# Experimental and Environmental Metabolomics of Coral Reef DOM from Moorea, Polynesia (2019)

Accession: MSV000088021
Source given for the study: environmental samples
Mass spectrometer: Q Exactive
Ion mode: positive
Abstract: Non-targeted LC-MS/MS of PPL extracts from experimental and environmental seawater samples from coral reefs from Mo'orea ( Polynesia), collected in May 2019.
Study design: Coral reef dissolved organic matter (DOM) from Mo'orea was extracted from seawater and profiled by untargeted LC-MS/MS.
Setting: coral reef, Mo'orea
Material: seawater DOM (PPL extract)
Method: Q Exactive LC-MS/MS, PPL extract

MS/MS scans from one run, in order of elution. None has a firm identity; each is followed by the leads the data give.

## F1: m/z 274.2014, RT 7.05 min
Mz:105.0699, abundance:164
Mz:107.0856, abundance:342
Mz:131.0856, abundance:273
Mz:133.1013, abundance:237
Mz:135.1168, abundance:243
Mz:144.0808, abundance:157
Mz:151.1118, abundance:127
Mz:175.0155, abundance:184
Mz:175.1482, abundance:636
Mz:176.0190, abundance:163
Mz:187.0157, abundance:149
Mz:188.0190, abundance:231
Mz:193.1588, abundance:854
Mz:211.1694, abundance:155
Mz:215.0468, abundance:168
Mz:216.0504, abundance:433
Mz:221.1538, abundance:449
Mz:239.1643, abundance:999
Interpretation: C14H28NO4+; most likely C14H24O4 as [M+NH4]+. No structure assigned.
Peaks: 105.0699 = C8H9+; 107.0856 = C8H11+; 131.0856 = C10H11+; 133.1013 = C10H13+; 135.1168 = C10H15+; 175.1482 = C13H19+; 193.1588 = C13H21O+; 211.1694 = C13H23O2+; 221.1538 = C14H21O2+; 239.1643 = C14H23O3+

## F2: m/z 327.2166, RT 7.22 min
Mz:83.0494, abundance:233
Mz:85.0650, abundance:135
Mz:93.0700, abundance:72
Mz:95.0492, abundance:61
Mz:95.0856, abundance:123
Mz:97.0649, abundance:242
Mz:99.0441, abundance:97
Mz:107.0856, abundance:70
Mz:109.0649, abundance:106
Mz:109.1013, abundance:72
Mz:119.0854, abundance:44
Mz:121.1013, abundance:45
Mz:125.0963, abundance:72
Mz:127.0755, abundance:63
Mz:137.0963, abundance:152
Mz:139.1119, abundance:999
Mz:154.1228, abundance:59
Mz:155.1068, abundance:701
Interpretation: C18H31O5+; most likely C18H30O5 as [M+H]+. No structure assigned.
Peaks: 83.0494 = C5H7O+; 85.0650 = C5H9O+; 93.0700 = C7H9+; 95.0492 = C6H7O+; 95.0856 = C7H11+; 97.0649 = C6H9O+; 99.0441 = C5H7O2+; 107.0856 = C8H11+; 109.0649 = C7H9O+; 109.1013 = C8H13+; 119.0854 = C9H11+; 125.0963 = C8H13O+; 127.0755 = C7H11O2+; 137.0963 = C9H13O+; 139.1119 = C9H15O+; 155.1068 = C9H15O2+

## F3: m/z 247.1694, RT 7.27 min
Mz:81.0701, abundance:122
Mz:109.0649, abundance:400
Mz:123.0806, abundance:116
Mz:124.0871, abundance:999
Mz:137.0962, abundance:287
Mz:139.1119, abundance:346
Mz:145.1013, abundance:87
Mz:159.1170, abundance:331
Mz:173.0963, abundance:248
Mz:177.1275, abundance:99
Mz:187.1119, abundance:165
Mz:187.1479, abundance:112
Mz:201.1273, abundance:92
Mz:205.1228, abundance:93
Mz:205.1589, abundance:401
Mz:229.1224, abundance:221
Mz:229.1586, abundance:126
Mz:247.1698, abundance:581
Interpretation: The ion is C16H23O2+.
Peaks: 81.0701 = C6H9+; 109.0649 = C7H9O+; 123.0806 = C8H11O+; 137.0962 = C9H13O+; 139.1119 = C9H15O+; 145.1013 = C11H13+; 159.1170 = C12H15+; 173.0963 = C12H13O+; 177.1275 = C12H17O+; 187.1119 = C13H15O+; 187.1479 = C14H19+; 201.1273 = C14H17O+; 205.1228 = C13H17O2+; 205.1589 = C14H21O+; 229.1586 = C16H21O+; 247.1698 = precursor

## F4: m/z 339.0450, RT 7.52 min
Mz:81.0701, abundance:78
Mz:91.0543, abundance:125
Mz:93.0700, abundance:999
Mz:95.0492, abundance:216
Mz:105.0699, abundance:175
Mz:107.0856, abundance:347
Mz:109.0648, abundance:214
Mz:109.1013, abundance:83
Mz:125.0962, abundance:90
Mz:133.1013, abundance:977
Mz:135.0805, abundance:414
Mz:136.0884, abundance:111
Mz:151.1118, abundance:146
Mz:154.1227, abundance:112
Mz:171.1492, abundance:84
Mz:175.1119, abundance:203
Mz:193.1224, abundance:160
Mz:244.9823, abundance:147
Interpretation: Small ions: 135.0805 C9H11O+, 133.1013 C10H13+, 125.0962 C8H13O+, 109.1013 C8H13+, 109.0648 C7H9O+, 107.0856 C8H11+, 105.0699 C8H9+, 95.0492 C6H7O+, 93.0700 C7H9+, 91.0543 C7H7+, 81.0701 C6H9+.

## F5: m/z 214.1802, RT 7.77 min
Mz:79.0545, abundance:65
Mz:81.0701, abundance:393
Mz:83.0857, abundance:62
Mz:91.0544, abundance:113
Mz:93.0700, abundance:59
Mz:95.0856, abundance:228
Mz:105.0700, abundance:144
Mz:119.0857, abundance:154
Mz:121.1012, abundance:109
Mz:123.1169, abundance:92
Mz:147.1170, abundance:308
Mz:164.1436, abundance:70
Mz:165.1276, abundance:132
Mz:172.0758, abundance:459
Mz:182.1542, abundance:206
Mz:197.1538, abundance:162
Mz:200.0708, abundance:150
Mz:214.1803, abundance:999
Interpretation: C12H24NO2+; most likely C12H23NO2 as [M+H]+. No structure assigned.
Peaks: 79.0545 = C6H7+; 81.0701 = C6H9+; 83.0857 = C6H11+; 91.0544 = C7H7+; 93.0700 = C7H9+; 95.0856 = C7H11+; 105.0700 = C8H9+; 119.0857 = C9H11+; 123.1169 = C9H15+; 147.1170 = C11H15+; 164.1436 = C11H18N+; 165.1276 = C11H17O+; 182.1542 = C11H20NO+; 197.1538 = C12H21O2+; 214.1803 = precursor

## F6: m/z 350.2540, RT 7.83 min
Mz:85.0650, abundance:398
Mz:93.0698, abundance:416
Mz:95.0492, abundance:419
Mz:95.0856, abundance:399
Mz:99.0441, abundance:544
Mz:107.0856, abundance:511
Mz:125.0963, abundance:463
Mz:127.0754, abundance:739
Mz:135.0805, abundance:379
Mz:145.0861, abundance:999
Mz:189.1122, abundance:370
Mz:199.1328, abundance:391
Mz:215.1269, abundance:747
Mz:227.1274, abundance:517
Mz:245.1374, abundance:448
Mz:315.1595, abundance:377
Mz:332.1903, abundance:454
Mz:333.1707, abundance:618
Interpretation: Ion formula probably C17H36NO6+.
Peaks: 85.0650 = C5H9O+; 93.0698 = C7H9+; 95.0492 = C6H7O+; 95.0856 = C7H11+; 99.0441 = C5H7O2+; 107.0856 = C8H11+; 125.0963 = C8H13O+; 127.0754 = C7H11O2+; 135.0805 = C9H11O+; 145.0861 = C7H13O3+; 189.1122 = C9H17O4+

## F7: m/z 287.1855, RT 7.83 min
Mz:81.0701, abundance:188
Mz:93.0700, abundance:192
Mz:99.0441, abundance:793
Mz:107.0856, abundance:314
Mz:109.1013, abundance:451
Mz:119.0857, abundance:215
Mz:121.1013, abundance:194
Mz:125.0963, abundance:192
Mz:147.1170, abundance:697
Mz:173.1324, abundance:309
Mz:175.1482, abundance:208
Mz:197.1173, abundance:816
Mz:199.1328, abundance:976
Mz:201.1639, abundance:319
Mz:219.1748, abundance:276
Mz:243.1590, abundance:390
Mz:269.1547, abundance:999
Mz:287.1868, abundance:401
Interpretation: Ion formula probably C15H27O5+.
Peaks: 81.0701 = C6H9+; 93.0700 = C7H9+; 99.0441 = C5H7O2+; 107.0856 = C8H11+; 109.1013 = C8H13+; 119.0857 = C9H11+; 125.0963 = C8H13O+; 147.1170 = C11H15+; 173.1324 = C13H17+; 175.1482 = C13H19+; 197.1173 = C11H17O3+; 199.1328 = C11H19O3+; 243.1590 = C13H23O4+; 287.1868 = precursor

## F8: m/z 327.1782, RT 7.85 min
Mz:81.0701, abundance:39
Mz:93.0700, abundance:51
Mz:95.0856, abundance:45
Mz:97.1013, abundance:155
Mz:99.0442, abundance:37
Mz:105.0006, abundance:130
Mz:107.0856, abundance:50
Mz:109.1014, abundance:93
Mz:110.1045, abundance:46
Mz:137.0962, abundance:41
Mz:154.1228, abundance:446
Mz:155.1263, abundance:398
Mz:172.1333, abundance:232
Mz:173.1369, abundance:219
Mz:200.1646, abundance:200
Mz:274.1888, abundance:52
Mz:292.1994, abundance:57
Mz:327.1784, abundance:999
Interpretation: The ion is C15H28NaO6+. This ion alone may not settle the call. Some main peaks are unassigned, so the spectrum may be mixed.
